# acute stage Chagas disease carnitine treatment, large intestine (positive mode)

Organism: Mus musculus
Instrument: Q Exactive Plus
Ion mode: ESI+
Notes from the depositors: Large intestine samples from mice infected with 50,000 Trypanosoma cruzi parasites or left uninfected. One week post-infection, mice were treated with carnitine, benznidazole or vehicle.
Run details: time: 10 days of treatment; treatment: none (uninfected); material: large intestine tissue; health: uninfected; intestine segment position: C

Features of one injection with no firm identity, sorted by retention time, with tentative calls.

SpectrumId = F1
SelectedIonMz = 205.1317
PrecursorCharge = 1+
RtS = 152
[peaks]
60.0450 7 [C2H6NO+];
79.0546 5 [C6H7+];
84.0449 8 [C4H6NO+];
85.0287 14;
91.0545 8 [C7H7+];
93.0702 5 [C7H9+];
95.0860 5 [C7H11+];
105.0701 8 [C8H9+];
113.9639 8;
119.0858 6 [C9H11+];
126.0550 8;
133.1011 5 [C10H13+];
138.0549 7;
145.1012 7;
178.1199 52 [C9H17NNaO+];
179.1232 4;
188.0711 5;
205.1311 100 [C10H18N2NaO+ precursor]
END
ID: Ion formula C10H18N2NaO+; adduct and structure open. A better scan would help confirm this.

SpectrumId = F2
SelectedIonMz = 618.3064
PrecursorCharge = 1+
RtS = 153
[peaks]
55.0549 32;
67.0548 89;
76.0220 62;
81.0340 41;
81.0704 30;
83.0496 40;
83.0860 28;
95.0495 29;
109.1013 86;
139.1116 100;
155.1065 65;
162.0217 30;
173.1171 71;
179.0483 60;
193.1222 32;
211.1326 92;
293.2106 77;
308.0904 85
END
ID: Fragments with one fitting formula: 109.1013 C8H13+, 95.0495 C6H7O+, 83.0860 C6H11+, 83.0496 C5H7O+, 81.0704 C6H9+, 81.0340 C5H5O+, 67.0548 C5H7+, 55.0549 C4H7+.

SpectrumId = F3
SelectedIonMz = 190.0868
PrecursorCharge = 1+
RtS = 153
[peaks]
55.0185 14 [C3H3O+];
67.0548 4 [C5H7+];
79.0547 4 [C6H7+];
91.0546 18 [C7H7+];
93.0702 5 [C7H9+];
105.0701 16 [C8H9+];
105.9632 9;
117.0700 4 [C9H9+];
119.0856 21 [C9H11+];
130.0651 100 [C9H8N+ indolylmethyl (quinolinium)];
131.0686 10;
131.0851 5 [C10H11+];
133.1011 15;
146.0599 6 [C9H8NO+];
172.0755 14 [C11H10NO+];
190.0858 10 [C11H12NO2+ precursor]
END
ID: [M+H]+ of C11H11NO2, probably Indole-3-propionic acid, O=C(O)CCc1c[nH]c2ccccc12.
Chance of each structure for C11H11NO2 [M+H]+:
0.81 Indole-3-propionic acid, O=C(O)CCc1c[nH]c2ccccc12
0.19 not listed

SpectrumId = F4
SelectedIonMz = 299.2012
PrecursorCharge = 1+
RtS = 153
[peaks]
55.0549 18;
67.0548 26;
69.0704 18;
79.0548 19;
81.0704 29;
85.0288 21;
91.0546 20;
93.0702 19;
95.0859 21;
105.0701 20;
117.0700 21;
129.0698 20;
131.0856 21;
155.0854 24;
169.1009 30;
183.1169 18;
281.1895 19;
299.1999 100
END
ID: Fragments with one fitting formula: 169.1009 C13H13+, 155.0854 C12H11+, 131.0856 C10H11+, 129.0698 C10H9+, 117.0700 C9H9+, 105.0701 C8H9+, 95.0859 C7H11+, 93.0702 C7H9+, 91.0546 C7H7+, 85.0288 C4H5O2+, 81.0704 C6H9+, 79.0548 C6H7+, 69.0704 C5H9+, 67.0548 C5H7+, 55.0549 C4H7+. Commonly read as 91.0546 (benzyl or tropylium), though other structures fit.

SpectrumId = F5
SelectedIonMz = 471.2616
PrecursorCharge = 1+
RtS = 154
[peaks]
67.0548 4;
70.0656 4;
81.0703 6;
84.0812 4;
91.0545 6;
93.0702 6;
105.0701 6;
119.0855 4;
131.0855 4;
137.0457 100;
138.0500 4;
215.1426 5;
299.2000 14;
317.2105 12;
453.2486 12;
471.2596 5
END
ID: Fragments with one fitting formula: 105.0701 C8H9+, 93.0702 C7H9+, 91.0545 C7H7+, 81.0703 C6H9+. Candidate ion formulas, none certain: C25H35N4O5+ (score 0.21, explains 89%).

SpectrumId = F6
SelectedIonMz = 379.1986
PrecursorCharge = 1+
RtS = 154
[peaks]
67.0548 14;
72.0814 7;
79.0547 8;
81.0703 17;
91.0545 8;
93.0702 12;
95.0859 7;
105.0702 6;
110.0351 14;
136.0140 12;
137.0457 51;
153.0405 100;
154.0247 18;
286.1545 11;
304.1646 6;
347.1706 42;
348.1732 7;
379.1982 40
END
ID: Fragments with one fitting formula: 110.0351 C4H4N3O+, 105.0702 C8H9+, 95.0859 C7H11+, 93.0702 C7H9+, 91.0545 C7H7+, 81.0703 C6H9+, 79.0547 C6H7+, 72.0814 C4H10N+, 67.0548 C5H7+. Candidate ion formulas, none certain: C18H27N4O5+ (score 0.09, explains 93%).

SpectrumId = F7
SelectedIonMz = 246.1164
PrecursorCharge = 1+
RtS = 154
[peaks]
57.0706 39 [C4H9+];
58.9957 32 [C2H3S+];
69.0705 15 [C5H9+];
70.0657 64 [C4H8N+];
71.0861 15 [C5H11+];
85.0288 21 [C4H5O2+];
86.0604 21 [C4H8NO+];
86.9903 17 [C3H3OS+];
88.0761 92 [C4H10NO+];
93.0703 15 [C7H9+];
102.0917 26 [C5H12NO+];
106.0865 50 [C4H12NO2+];
142.1225 45 [C8H16NO+];
154.1225 58 [C9H16NO+];
200.1100 14 [C10H18NOS+];
228.1049 44 [C11H18NO2S+];
228.2318 33;
246.1152 100 [C11H20NO3S+ precursor]
END
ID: Best ion formula, uncertain: C11H20NO3S+. A better scan would help confirm this.

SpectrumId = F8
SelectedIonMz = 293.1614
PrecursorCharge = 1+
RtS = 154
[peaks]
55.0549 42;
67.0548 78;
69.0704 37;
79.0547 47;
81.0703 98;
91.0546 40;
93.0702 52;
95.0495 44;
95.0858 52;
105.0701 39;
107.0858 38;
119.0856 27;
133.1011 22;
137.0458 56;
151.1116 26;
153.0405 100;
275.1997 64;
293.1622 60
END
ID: Fragments with one fitting formula: 133.1011 C10H13+, 119.0856 C9H11+, 107.0858 C8H11+, 105.0701 C8H9+, 95.0858 C7H11+, 95.0495 C6H7O+, 93.0702 C7H9+, 91.0546 C7H7+, 81.0703 C6H9+, 79.0547 C6H7+, 69.0704 C5H9+, 67.0548 C5H7+, 55.0549 C4H7+. Commonly read as 91.0546 (benzyl or tropylium), though other structures fit. Candidate ion formulas, none certain: C14H21N4O3+ (score 0.42, explains 94%).
